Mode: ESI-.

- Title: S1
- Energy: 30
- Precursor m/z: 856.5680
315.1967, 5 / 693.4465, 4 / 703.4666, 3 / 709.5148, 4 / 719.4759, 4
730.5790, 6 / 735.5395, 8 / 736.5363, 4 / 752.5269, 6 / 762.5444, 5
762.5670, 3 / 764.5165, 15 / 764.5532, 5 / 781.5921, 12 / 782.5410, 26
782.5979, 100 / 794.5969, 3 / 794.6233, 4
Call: Best ion formula, uncertain: C46H83NO11P-. The spectrum may be mixed. Eluted at 119 s.

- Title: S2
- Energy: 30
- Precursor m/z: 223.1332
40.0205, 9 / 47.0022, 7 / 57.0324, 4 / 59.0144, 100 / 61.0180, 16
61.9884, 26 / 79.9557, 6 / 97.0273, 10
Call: Best ion formula, uncertain: C13H19O3-. (p = 0.80) The spectrum may be mixed. Eluted at 119 s.
Assigned peaks: 59.0144 = C2H3O2-

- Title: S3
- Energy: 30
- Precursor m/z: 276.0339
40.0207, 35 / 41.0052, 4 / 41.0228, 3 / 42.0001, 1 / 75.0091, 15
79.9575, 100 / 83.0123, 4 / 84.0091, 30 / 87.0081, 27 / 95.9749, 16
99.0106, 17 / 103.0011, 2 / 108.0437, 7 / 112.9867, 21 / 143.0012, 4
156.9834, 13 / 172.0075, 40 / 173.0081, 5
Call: Low-mass fragments fit 87.0081 C3H3O3-, 84.0091 C3H2NO2-, 75.0091 C2H3O3-. Eluted at 123 s.

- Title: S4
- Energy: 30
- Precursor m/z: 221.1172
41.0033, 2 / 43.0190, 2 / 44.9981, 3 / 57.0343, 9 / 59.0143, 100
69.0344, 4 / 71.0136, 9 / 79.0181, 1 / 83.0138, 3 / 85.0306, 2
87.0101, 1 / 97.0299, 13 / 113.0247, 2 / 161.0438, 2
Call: Ion C13H17O3-, likely [M-H]- of C13H18O3; structure open. (p = 0.77) The spectrum may be mixed. Eluted at 111 s.
Assigned peaks: 97.0299 = C5H5O2-; 71.0136 = C3H3O2-; 59.0143 = C2H3O2-; 57.0343 = C3H5O-

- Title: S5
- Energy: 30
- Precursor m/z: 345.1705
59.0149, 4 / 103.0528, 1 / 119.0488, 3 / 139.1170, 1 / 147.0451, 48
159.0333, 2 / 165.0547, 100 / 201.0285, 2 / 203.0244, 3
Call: Best ion formula, uncertain: C20H25O5-. (p = 0.57) The spectrum may be mixed. Eluted at 112 s.
Assigned peaks: 165.0547 = C9H9O3-; 147.0451 = C9H7O2-; 59.0149 = C2H3O2-

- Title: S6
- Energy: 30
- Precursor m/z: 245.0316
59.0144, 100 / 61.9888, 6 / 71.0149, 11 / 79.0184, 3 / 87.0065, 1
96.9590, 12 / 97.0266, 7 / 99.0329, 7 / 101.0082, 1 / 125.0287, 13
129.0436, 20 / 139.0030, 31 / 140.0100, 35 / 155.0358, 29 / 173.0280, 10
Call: Low-mass fragments fit 155.0358 C7H7O4-, 71.0149 C3H3O2-, 59.0144 C2H3O2-. The spectrum may be mixed. Eluted at 117 s.

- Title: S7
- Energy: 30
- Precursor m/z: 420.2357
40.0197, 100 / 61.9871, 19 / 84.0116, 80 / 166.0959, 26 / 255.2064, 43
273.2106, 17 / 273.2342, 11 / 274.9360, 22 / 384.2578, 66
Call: Neutral losses: HCl to 384.2578. Low-mass fragments fit 40.0197 C2H2N-. Eluted at 116 s.

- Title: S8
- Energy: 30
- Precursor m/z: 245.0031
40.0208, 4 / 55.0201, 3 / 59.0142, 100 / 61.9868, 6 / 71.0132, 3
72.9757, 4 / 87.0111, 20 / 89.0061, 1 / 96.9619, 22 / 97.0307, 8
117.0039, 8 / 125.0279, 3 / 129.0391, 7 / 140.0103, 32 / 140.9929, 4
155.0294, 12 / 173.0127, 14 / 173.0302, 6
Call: Candidate ion formulas, none certain: C7H5N2O8- 0.29. Eluted at 123 s.

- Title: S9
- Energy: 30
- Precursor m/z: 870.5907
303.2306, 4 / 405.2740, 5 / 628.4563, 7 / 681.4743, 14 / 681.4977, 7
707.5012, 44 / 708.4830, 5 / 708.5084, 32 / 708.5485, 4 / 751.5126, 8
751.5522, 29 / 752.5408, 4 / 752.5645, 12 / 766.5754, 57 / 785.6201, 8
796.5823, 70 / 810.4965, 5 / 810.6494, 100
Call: Best ion formula, uncertain: C47H85NO11P-. This ion alone may not settle the call. (p = 0.78). Eluted at 113 s.
Assigned peaks: 796.5823 = C45H83NO8P-; 766.5754 = C44H81NO7P-; 751.5522 = C40H80O10P-; 708.5485 = C45H75NO3P-; 708.4830 = C36H71NO10P-; 707.5012 = C41H72O7P-

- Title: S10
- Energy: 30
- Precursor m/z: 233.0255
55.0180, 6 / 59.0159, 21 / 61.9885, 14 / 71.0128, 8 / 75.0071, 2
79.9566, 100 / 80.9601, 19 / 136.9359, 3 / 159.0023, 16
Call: Reads as inorganic or metal-containing ion. (p = 0.80) The spectrum may be mixed. Eluted at 121 s.

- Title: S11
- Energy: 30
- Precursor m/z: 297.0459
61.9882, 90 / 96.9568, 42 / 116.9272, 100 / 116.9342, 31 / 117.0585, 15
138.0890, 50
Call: Best ion formula, uncertain: C12H14N2O3PS-. Much of the strong signal is not assigned to this ion. The spectrum may be mixed. Eluted at 119 s.

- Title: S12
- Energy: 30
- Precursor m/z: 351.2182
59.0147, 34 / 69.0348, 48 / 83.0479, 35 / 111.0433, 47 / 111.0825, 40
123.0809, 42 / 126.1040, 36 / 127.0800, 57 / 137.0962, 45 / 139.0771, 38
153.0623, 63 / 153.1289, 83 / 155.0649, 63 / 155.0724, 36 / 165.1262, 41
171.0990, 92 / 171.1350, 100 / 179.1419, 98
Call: Composition C20H31O5-; not identified further. A better scan would help confirm this. Much of the strong signal is not assigned to this ion. Eluted at 109 s.

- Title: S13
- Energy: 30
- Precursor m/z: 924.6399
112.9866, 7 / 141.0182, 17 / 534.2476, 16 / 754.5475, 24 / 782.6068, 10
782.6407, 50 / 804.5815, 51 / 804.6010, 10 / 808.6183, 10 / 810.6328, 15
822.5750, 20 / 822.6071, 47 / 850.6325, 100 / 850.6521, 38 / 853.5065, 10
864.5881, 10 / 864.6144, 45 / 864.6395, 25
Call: Tentatively the lipid HexCer 41:2;O3 (C47H89NO9, [M+CF3COO]-). This ion alone may not settle the call. (p = 0.67). Eluted at 109 s.
Assigned peaks: 864.6144 = C47H85F3NO9-; 864.5881 = C47H83F3O10-•; 810.6328 = C44H86F2NO9-; 534.2476 = C25H39FO11-•; 141.0182 = C6H5O4-; 112.9866 = C2F3O2-

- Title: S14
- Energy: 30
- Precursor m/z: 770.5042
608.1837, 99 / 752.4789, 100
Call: Tentatively the lipid PE O-38:6 (C43H76NO7P, [M+Na-2H]-). This ion alone may not settle the call. (p = 0.65) The spectrum may be mixed. Eluted at 120 s.

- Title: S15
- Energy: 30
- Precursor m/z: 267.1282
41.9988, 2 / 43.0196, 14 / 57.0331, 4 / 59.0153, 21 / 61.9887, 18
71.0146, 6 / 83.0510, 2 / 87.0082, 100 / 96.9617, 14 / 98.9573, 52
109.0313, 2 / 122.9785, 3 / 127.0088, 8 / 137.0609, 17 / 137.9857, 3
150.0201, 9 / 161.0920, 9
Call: Low-mass fragments fit 161.0920 C6H13N2O3-, 43.0196 C2H3O-. Eluted at 118 s.

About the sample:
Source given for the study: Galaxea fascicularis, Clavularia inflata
MS platform: ABI Sciex 6600 TripleTOF
Treatment: heat stress (33 °C)
Material: whole coral holobiont
Time: 72 h
Method: HILIC, negative mode
This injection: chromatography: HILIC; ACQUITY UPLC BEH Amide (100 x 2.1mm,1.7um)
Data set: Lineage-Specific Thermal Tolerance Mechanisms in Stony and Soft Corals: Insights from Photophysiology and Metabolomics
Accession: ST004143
